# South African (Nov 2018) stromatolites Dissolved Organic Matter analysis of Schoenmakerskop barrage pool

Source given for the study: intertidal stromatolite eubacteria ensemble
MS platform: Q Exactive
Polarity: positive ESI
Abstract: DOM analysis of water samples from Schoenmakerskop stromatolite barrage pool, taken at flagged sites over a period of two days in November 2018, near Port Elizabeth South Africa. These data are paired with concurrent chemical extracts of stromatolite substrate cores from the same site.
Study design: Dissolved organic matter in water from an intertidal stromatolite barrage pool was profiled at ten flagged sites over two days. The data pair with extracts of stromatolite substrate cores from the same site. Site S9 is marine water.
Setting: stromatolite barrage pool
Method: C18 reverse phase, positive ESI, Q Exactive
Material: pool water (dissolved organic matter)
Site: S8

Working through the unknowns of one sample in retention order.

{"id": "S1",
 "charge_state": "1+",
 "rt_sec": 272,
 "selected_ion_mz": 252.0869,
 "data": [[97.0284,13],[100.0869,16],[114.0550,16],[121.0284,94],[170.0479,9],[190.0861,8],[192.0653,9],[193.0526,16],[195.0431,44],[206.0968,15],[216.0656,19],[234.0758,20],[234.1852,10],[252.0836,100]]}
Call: Losses from the precursor: H2O to 234.0758, 2 H2O to 216.0656. Small ions: 114.0550 C5H8NO2+, 100.0869 C4H10N3+, 97.0284 C5H5O2+.

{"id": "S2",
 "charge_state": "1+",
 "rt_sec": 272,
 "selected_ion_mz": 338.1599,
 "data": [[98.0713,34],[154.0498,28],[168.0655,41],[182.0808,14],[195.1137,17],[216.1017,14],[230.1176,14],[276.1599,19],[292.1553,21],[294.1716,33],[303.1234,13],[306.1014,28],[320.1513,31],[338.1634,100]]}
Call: Losses from the precursor: H2O + NH3 to 303.1234, CH2O2 to 292.1553. Small ions: 168.0655 C8H10NO3+, 154.0498 C7H8NO3+, 98.0713 C4H8N3+.

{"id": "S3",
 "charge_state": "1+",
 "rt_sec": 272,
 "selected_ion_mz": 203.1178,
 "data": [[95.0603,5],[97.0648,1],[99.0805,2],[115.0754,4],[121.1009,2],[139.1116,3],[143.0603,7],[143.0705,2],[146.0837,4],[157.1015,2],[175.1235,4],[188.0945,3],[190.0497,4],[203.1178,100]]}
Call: Best ion formula, uncertain: C12H15N2O+. A better scan would help confirm this.
Annotated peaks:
  95.0603 = C5H7N2+
  99.0805 = C6H11O+
  143.0603 = C9H7N2+
  146.0837 = C9H10N2+•
  175.1235 = C11H15N2+
  188.0945 = C11H12N2O+•
  203.1178 = precursor

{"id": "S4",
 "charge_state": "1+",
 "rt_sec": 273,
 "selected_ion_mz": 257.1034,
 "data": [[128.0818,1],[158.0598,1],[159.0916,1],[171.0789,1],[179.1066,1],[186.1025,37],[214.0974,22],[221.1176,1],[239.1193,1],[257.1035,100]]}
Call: [M+H]+ of C13H12N4O2, probably Lumiflavin, Cc1cc2nc3c(O)nc(=O)nc-3n(C)c2cc1C. Likely class: Pteridines and derivatives.
Chance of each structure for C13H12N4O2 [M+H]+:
  Lumiflavin, Cc1cc2nc3c(O)nc(=O)nc-3n(C)c2cc1C 0.81
  something else 0.19
Annotated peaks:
  186.1025 = C11H12N3+
  214.0974 = C12H12N3O+
  257.1035 = precursor

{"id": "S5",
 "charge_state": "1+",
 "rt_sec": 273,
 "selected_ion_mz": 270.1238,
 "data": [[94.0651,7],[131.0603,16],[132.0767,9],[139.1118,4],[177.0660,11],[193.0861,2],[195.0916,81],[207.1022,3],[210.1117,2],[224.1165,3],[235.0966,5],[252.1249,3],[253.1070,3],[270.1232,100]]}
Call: Tentatively 2-(dianilinomethylideneamino)acetic acid, O=C(O)CN=C(Nc1ccccc1)Nc1ccccc1 (C15H15N3O2, [M+H]+). Likely class: Benzene and substituted derivatives.
Chance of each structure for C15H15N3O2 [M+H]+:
  2-(dianilinomethylideneamino)acetic acid, O=C(O)CN=C(Nc1ccccc1)Nc1ccccc1 0.64
  something else 0.36
Annotated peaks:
  94.0651 = C6H8N+
  131.0603 = C8H7N2+
  132.0767 = C4H10N3O2+
  177.0660 = C9H9N2O2+
  195.0916 = C13H11N2+
  270.1232 = precursor

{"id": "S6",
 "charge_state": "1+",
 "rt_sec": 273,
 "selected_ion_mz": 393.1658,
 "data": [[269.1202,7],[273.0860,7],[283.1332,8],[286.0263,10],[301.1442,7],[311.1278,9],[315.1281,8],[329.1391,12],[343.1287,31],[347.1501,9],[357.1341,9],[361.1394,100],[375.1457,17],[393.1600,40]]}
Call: Best ion formula, uncertain: C19H25N2O7+. This ion alone may not settle the call.
Annotated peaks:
  273.0860 = C14H13N2O4+
  283.1332 = C18H19O3+
  301.1442 = C18H21O4+
  343.1287 = C18H19N2O5+
  361.1394 = C18H21N2O6+

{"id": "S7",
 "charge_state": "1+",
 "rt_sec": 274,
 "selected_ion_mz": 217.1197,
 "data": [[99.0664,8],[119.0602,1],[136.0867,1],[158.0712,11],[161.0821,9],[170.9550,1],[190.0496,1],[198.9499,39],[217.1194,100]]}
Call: The ion is C10H13N6+.

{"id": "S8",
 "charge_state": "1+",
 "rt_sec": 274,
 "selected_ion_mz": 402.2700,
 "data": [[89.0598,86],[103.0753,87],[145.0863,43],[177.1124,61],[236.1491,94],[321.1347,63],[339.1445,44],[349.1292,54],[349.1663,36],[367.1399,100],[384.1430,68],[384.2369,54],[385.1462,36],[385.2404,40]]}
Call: The ion is C17H40NO9+. A better scan would help confirm this.

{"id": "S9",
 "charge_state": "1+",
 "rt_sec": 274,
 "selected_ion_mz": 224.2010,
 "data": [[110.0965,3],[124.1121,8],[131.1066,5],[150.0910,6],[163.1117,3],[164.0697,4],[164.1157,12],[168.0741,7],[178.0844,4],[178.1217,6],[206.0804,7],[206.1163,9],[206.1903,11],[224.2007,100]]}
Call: C14H26NO+; most likely C14H25NO as [M+H]+. No structure assigned.

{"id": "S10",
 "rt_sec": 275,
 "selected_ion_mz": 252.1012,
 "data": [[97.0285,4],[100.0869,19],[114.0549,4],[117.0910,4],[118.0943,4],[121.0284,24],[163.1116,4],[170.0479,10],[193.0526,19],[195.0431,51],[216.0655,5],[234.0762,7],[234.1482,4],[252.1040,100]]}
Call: Tentative formulas, best first: C8H18N3O4S+ (score 0.72, explains 64%). If right, neutral C8H17N3O4S, [M+H]+. Under C8H18N3O4S+: fragment formulas: 195.0431 C5H11N2O4S+, 193.0526 C7H13O4S+, 170.0479 C4H12NO4S+, 121.0284 C7H5O2+, 117.0910 C6H13O2+, 114.0549 C5H8NO2+, 100.0869 C4H10N3+, 97.0285 C5H5O2+.

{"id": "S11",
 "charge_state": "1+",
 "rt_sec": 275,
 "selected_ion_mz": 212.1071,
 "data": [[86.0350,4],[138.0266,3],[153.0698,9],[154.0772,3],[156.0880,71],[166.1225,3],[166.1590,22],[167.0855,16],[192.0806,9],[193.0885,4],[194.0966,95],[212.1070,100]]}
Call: C14H14NO+; most likely C14H13NO as [M+H]+. No structure assigned.
Chance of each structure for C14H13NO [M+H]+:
  2-amino-1-(4-phenylphenyl)ethanone, NCC(=O)c1ccc(-c2ccccc2)cc1 0.23
  something else 0.77
Annotated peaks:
  153.0698 = C12H9+
  167.0855 = C13H11+
  194.0966 = C14H12N+
  212.1070 = precursor

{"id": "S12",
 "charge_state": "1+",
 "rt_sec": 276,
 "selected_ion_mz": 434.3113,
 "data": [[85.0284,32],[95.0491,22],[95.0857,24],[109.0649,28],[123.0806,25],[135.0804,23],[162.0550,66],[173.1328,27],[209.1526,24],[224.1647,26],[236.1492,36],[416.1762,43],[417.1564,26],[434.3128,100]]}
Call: C22H44NO7+; most likely C22H43NO7 as [M+H]+. No structure assigned. A better scan would help confirm this.
Chance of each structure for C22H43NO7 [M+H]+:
  CCC1OC(=O)C(C)C(O)C(C)C(O)C(C)(O)CC(C)CN(C)C(C)C(O)C1(C)O 0.12
  CCC1OC(=O)C(C)C(O)C(C)C(O)C(C)(O)CC(C)CNC(C)C(OC)C1(C)O 0.03
  something else 0.85
Annotated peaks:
  85.0284 = C4H5O2+
  95.0491 = C6H7O+
  95.0857 = C7H11+
  109.0649 = C7H9O+
  123.0806 = C8H11O+
  135.0804 = C9H11O+
  162.0550 = C9H8NO2+
  173.1328 = C13H17+
  209.1526 = C13H21O2+
  224.1647 = C13H22NO2+
  236.1492 = C10H22NO5+
  434.3128 = precursor

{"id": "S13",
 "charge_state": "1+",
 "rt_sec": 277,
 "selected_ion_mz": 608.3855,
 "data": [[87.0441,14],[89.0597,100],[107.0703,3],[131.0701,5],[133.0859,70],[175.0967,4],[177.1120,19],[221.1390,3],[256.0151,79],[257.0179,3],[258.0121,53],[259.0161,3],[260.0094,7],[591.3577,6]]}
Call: Likely HO-PEG13-OH, OCCOCCOCCOCCOCCOCCOCCOCCOCCOCCOCCOCCOCCO or a close isomer (C26H54O14, [M+NH4]+). Likely class: Organooxygen compounds.
Chance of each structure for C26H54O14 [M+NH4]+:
  HO-PEG13-OH, OCCOCCOCCOCCOCCOCCOCCOCCOCCOCCOCCOCCOCCO 0.46
  something else 0.54
Annotated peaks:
  87.0441 = C4H7O2+
  89.0597 = C4H9O2+
  131.0701 = C6H11O3+
  177.1120 = C8H17O4+
  591.3577 = C26H55O14+

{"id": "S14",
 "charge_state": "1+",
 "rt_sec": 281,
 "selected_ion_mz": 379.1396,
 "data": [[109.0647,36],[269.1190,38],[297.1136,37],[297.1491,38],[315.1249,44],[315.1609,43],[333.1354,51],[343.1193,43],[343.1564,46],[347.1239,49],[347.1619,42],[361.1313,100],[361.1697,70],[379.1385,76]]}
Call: The ion is C19H23O8+. A better scan would help confirm this.

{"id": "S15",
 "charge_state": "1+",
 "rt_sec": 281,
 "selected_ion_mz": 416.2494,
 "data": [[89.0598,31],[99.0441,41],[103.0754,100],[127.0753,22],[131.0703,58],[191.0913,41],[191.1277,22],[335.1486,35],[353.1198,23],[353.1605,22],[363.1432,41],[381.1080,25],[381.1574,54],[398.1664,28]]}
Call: C17H38NO10+; most likely C17H34O10 as [M+NH4]+. No structure assigned.
Annotated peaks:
  89.0598 = C4H9O2+
  99.0441 = C5H7O2+
  103.0754 = C5H11O2+
  127.0753 = C7H11O2+
  131.0703 = C6H11O3+
  191.0913 = C8H15O5+
  191.1277 = C9H19O4+

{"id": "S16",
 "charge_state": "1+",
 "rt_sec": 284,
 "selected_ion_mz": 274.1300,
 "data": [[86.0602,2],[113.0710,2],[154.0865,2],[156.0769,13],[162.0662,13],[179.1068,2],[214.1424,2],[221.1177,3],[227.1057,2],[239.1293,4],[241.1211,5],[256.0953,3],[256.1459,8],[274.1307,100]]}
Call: Tentatively 6-anilino-4-morpholin-4-yl-1H-1,3,5-triazin-2-one, O=c1nc(N2CCOCC2)nc(Nc2ccccc2)[nH]1 (C13H15N5O2, [M+H]+). A better scan would help confirm this.
Chance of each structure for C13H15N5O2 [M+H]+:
  6-anilino-4-morpholin-4-yl-1H-1,3,5-triazin-2-one, O=c1nc(N2CCOCC2)nc(Nc2ccccc2)[nH]1 0.65
  something else 0.35
Annotated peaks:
  86.0602 = C4H8NO+
  113.0710 = C5H9N2O+
  154.0865 = C8H12NO2+
  156.0769 = C6H10N3O2+
  162.0662 = C8H8N3O+
  256.0953 = C13H12N4O2+•
  274.1307 = precursor

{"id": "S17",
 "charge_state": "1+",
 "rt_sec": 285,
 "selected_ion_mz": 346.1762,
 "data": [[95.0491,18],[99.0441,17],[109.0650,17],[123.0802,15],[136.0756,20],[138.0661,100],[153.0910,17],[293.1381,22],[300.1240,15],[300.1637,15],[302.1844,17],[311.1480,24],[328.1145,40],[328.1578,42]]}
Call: Small ions: 153.0910 C9H13O2+, 138.0661 C6H8N3O+, 136.0756 C8H10NO+, 123.0802 C8H11O+, 109.0650 C7H9O+, 99.0441 C5H7O2+, 95.0491 C6H7O+. Commonly read as 136.0756 (tyrosine immonium), though other structures fit.

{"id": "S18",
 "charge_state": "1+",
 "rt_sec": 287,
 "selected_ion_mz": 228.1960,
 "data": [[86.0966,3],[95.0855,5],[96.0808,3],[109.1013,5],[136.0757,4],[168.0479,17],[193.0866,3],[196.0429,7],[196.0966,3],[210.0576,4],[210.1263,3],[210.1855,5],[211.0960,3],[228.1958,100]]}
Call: Best ion formula, uncertain: C13H26NO2+. This spectrum alone may not be enough to confirm it.

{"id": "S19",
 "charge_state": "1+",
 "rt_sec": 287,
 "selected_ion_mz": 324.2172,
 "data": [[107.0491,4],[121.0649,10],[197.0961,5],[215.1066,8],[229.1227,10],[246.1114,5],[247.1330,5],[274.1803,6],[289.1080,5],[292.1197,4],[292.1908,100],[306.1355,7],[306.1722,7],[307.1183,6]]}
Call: Best ion formula, uncertain: C18H30NO4+.
Annotated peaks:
  121.0649 = C8H9O+
  229.1227 = C15H17O2+
  247.1330 = C15H19O3+
  274.1803 = C17H24NO2+
  292.1908 = C17H26NO3+

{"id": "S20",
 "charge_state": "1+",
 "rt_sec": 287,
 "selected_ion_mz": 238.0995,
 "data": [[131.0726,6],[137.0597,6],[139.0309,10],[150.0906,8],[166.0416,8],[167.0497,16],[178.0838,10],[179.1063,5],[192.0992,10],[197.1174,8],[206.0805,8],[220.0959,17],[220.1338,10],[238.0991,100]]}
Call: The ion is C13H17ClNO+. A better scan would help confirm this.
Annotated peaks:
  131.0726 = C9H9N+•
  139.0309 = C8H8Cl+
  150.0906 = C9H12NO+
  166.0416 = C9H9ClN+
  167.0497 = C9H10ClN+•
  238.0991 = precursor

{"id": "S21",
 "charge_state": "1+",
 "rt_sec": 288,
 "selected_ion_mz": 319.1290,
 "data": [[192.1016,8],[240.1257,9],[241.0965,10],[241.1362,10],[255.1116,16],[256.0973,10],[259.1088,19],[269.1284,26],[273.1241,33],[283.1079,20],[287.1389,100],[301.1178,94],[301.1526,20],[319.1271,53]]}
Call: Best ion formula, uncertain: C16H19N2O5+.

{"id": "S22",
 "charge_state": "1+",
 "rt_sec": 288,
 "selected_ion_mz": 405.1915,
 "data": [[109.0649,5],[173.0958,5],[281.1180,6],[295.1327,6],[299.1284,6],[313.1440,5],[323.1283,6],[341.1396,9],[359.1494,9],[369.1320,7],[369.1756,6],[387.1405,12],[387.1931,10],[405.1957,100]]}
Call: Reads as metal adduct ion.

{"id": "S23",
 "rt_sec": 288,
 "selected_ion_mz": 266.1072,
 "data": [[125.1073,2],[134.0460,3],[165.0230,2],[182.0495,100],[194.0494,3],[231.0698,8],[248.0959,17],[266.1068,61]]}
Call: [M+H]+ of C11H15N5OS, probably CSc1nc(NCC=C(C)CO)c2[nH]cnc2n1.
Chance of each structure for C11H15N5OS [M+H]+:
  CSc1nc(NCC=C(C)CO)c2[nH]cnc2n1 0.80
  something else 0.20
Annotated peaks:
  182.0495 = C6H8N5S+ (*Nc1nc(SC)nc2nc[nH]c12)
  231.0698 = C11H11N4S+
  248.0959 = C11H14N5S+
  266.1068 = precursor

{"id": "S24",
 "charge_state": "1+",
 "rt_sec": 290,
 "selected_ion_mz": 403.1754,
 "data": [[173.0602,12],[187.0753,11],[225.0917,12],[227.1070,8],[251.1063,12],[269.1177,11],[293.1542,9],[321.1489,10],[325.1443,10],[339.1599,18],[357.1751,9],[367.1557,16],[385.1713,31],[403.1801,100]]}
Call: Losses from the precursor: CH2O2 + H2O to 339.1599.

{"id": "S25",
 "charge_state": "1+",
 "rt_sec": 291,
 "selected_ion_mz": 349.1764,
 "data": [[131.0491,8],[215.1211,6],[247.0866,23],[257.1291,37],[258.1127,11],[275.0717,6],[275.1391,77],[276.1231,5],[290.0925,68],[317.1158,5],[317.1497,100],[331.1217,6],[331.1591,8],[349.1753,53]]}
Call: Best ion formula, uncertain: C18H25N2O5+.
Annotated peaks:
  131.0491 = C9H7O+
  247.0866 = C16H11N2O+
  257.1291 = C15H17N2O2+
  258.1127 = C15H16NO3+
  275.1391 = C15H19N2O3+
  276.1231 = C15H18NO4+
  317.1497 = C17H21N2O4+
  349.1753 = precursor

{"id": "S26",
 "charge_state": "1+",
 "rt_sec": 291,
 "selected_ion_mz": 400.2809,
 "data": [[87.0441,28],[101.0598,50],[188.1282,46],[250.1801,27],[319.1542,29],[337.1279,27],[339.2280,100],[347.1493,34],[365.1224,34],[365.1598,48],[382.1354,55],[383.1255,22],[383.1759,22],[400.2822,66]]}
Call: Small ions: 101.0598 C5H9O2+, 87.0441 C4H7O2+.

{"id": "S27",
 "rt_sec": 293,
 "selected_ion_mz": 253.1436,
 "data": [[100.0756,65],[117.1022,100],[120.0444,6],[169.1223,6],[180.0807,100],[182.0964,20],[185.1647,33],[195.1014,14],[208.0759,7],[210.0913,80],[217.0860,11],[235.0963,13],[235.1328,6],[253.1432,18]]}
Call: C14H21O4+; most likely C14H20O4 as [M+H]+. No structure assigned. Much of the strong signal is not assigned to this ion.

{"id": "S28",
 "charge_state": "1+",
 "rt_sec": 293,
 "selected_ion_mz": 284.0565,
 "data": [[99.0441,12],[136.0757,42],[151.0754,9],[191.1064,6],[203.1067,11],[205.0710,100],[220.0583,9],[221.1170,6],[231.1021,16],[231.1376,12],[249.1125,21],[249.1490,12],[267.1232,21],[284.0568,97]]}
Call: Tentatively Cc1c(OCC(F)(F)F)ccnc1CS(C)(=O)=O (C10H12F3NO3S, [M+H]+). Likely class: Pyridines and derivatives. A better scan would help confirm this.
Chance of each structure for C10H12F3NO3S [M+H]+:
  Cc1c(OCC(F)(F)F)ccnc1CS(C)(=O)=O 0.51
  Cc1c(OCC(F)(F)F)ccnc1CS(=O)CO 0.07
  something else 0.42
Annotated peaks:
  99.0441 = C5H7O2+
  136.0757 = C8H10NO+
  151.0754 = C9H11O2+
  205.0710 = C9H10F3NO+•
  220.0583 = C9H9F3NO2+
  284.0568 = precursor

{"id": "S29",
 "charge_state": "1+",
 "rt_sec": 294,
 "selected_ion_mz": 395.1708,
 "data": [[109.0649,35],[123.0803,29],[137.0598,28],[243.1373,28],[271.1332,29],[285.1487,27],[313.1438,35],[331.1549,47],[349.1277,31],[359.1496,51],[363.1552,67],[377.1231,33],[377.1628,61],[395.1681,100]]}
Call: C20H27O8+; most likely C20H26O8 as [M+H]+. No structure assigned.
Annotated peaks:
  109.0649 = C7H9O+
  123.0803 = C8H11O+
  137.0598 = C8H9O2+
  243.1373 = C16H19O2+
  271.1332 = C17H19O3+
  285.1487 = C18H21O3+
  313.1438 = C19H21O4+
  331.1549 = C19H23O5+
  349.1277 = C18H21O7+
  359.1496 = C20H23O6+
  395.1681 = precursor
